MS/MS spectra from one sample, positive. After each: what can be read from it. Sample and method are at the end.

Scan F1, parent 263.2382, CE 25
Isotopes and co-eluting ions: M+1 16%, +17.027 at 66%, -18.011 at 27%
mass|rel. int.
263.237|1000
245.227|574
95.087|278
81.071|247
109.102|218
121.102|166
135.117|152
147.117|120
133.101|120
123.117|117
Mass differences fit H2O to 245.227. By mass alone: 109.102 C8H13+, 95.087 C7H11+, 81.071 C6H9+. RT = 3.2 min

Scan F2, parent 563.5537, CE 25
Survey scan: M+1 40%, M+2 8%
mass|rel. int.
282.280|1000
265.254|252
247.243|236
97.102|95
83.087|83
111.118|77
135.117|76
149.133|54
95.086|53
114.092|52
Composition C36H71N2O2+; not identified further. RT = 3.3 min

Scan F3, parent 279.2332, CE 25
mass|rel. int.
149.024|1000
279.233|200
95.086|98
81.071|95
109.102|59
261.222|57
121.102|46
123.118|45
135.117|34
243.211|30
Composition C18H31O2+; not identified further. Much of the strong signal is not assigned to this ion. The spectrum may be mixed. RT = 3.3 min

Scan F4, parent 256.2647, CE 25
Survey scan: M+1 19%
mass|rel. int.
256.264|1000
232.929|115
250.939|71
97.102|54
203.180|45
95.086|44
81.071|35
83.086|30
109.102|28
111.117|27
Ion formula probably C16H34NO+. RT = 3.3 min

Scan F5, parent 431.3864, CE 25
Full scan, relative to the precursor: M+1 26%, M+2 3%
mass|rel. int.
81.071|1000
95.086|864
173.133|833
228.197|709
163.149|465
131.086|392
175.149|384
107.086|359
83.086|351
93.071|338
By mass alone: 163.149 C12H19+, 131.086 C10H11+, 107.086 C8H11+, 95.086 C7H11+, 93.071 C7H9+, 83.086 C6H11+, 81.071 C6H9+. RT = 3.3 min

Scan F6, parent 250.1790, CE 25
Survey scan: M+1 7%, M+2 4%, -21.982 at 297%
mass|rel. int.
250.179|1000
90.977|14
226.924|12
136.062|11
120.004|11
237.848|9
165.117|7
Composition C13H25NNaO2+; not identified further. Another ion of the same compound would help confirm this. RT = 3.3 min

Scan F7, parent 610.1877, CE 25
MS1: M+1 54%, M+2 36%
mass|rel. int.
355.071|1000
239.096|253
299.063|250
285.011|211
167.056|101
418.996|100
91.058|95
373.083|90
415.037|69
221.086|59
Reads as siloxane background ion. RT = 3.3 min

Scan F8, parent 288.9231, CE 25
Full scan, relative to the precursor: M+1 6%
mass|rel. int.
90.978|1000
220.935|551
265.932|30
Reads as inorganic or metal-containing ion. RT = 3.3 min

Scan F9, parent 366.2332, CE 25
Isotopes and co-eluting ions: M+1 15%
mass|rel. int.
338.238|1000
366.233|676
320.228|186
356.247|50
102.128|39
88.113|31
Candidate ion formulas, none certain: C17H36NO5S+ (score 0.12, explains 67%). Mass differences fit CH2O2 to 320.228. RT = 3.3 min

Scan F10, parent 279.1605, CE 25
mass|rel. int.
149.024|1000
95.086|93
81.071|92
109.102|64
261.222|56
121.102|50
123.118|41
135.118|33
C16H23O4+; most likely C16H22O4 as [M+H]+. No structure assigned. Class: Benzene and substituted derivatives. The spectrum may be mixed. RT = 3.3 min.
Peak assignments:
81.071 C6H9+
95.086 C7H11+
109.102 C8H13+
123.118 C9H15+
149.024 C8H5O3+
Possible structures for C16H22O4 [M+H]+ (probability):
Dibutyl phthalate, CCCCOC(=O)c1ccccc1C(=O)OCCCC 0.30
Diisobutyl phthalate, CC(C)COC(=O)c1ccccc1C(=O)OCC(C)C 0.06
something else 0.64

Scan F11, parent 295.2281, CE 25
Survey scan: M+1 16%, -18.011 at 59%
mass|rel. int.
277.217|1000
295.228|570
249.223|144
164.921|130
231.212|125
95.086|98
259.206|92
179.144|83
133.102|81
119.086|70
C18H31O3+; most likely C18H30O3 as [M+H]+. No structure assigned. RT = 3.3 min

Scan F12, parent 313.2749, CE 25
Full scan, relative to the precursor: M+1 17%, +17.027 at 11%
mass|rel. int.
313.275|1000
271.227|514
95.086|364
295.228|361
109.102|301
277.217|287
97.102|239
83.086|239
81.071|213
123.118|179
Composition C19H37O3+; not identified further. RT = 3.3 min.
Peak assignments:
81.071 C6H9+
83.086 C6H11+
95.086 C7H11+
97.102 C7H13+
109.102 C8H13+
123.118 C9H15+
313.275 C19H37O3+ precursor

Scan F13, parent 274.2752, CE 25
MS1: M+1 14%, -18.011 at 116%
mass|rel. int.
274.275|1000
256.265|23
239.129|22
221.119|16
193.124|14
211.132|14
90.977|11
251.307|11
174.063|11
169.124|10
Composition C16H36NO2+; not identified further. RT = 3.3 min

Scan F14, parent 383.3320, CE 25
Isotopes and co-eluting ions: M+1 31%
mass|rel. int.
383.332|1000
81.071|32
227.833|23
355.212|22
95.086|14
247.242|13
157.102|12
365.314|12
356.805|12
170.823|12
Composition C27H43O+; not identified further. This scan alone may not settle the call. RT = 3.3 min

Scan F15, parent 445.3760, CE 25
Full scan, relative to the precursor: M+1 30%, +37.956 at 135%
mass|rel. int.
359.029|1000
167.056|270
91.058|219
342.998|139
Reads as siloxane background ion. RT = 3.3 min

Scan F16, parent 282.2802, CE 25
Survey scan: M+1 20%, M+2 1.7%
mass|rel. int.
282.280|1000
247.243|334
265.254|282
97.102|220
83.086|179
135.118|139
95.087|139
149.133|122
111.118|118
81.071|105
Composition C18H36NO+; not identified further. Class: Fatty Acyls. RT = 3.3 min.
Peak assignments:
81.071 C6H9+
83.086 C6H11+
95.087 C7H11+
97.102 C7H13+
111.118 C8H15+
135.118 C10H15+
149.133 C11H17+
282.280 C18H36NO+ precursor

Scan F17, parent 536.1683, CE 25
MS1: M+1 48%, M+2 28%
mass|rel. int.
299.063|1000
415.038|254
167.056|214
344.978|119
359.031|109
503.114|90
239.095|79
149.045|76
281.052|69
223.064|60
Reads as siloxane background ion. RT = 3.3 min

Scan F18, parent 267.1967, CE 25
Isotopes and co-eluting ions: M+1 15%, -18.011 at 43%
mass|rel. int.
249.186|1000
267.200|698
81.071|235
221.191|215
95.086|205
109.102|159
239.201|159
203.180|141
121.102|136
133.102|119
Mass differences fit H2O to 249.186, CH2O2 to 221.191, CH2O2 + H2O to 203.180. By mass alone: 133.102 C10H13+, 109.102 C8H13+, 95.086 C7H11+, 81.071 C6H9+. RT = 3.4 min

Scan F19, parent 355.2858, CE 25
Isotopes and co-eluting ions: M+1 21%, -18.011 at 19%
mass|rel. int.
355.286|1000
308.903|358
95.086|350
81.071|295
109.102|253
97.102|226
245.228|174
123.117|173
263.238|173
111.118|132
Composition C21H39O4+; not identified further. RT = 3.4 min.
Peak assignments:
81.071 C6H9+
95.086 C7H11+
97.102 C7H13+
109.102 C8H13+
111.118 C8H15+
123.117 C9H15+
245.228 C18H29+
263.238 C18H31O+
355.286 C21H39O4+ precursor

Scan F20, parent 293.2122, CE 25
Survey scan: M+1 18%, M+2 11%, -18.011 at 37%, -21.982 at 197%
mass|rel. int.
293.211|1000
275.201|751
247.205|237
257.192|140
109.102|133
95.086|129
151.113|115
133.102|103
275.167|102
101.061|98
Mass differences fit 2 H2O to 257.192. By mass alone: 151.113 C10H15O+, 133.102 C10H13+, 109.102 C8H13+, 101.061 C5H9O2+, 95.086 C7H11+. RT = 3.4 min

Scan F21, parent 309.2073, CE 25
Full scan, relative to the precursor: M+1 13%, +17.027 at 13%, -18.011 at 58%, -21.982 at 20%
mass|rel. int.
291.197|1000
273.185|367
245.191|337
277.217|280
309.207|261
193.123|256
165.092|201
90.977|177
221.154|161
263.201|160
Composition C18H29O4+; not identified further. RT = 3.4 min

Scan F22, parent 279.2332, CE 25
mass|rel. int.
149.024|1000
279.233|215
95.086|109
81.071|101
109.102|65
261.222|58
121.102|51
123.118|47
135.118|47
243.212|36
Composition C18H31O2+; not identified further. Much of the strong signal is not assigned to this ion. The spectrum may be mixed. RT = 3.4 min

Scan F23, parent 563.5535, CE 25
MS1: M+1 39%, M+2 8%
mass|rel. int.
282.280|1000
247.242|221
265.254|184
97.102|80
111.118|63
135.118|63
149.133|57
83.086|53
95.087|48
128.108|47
Composition C36H71N2O2+; not identified further. RT = 3.4 min

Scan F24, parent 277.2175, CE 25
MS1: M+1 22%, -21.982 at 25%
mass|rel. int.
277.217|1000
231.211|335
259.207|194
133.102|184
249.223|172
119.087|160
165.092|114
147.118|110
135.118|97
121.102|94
Composition C18H29O2+; not identified further. RT = 3.4 min.
Peak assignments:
119.087 C9H11+
133.102 C10H13+
135.118 C10H15+
147.118 C11H15+
165.092 C10H13O2+
249.223 C17H29O+
259.207 C18H27O+
277.217 C18H29O2+ precursor

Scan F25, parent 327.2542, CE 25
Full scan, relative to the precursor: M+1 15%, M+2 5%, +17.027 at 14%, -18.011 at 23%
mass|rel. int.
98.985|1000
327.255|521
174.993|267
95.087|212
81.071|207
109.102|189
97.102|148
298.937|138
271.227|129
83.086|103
Composition C19H35O4+; not identified further. This scan alone may not settle the call. RT = 3.4 min

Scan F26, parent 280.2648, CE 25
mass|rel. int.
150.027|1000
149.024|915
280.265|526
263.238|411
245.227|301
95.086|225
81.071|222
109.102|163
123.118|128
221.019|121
Composition C18H34NO+; not identified further. The spectrum may be mixed. RT = 3.4 min

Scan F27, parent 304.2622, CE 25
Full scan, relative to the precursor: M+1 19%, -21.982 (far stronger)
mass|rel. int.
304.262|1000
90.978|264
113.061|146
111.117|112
Composition C18H35NNaO+; not identified further. Another ion of the same compound would help confirm this. RT = 3.4 min

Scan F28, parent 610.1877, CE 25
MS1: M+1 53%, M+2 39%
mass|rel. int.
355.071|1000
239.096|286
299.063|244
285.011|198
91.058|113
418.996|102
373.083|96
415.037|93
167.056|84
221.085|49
Reads as siloxane background ion. RT = 3.4 min

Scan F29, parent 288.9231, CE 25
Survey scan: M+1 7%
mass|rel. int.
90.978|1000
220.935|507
Reads as inorganic or metal-containing ion. RT = 3.4 min

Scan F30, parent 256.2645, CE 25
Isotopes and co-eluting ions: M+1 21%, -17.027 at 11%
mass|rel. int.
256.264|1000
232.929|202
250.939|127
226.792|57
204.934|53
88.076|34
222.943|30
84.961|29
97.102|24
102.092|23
Composition C16H34NO+; not identified further. This scan alone may not settle the call. RT = 3.4 min

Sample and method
Source: Mus musculus
Acquired on: Thermo Q Exactive Plus Orbitrap
Material: liver
Genotype: LBP overexpression knock-in (LBP KI/KI)
Treatment: high-fat diet
Method: positive mode, reversed phase C18
Time: 16 weeks
This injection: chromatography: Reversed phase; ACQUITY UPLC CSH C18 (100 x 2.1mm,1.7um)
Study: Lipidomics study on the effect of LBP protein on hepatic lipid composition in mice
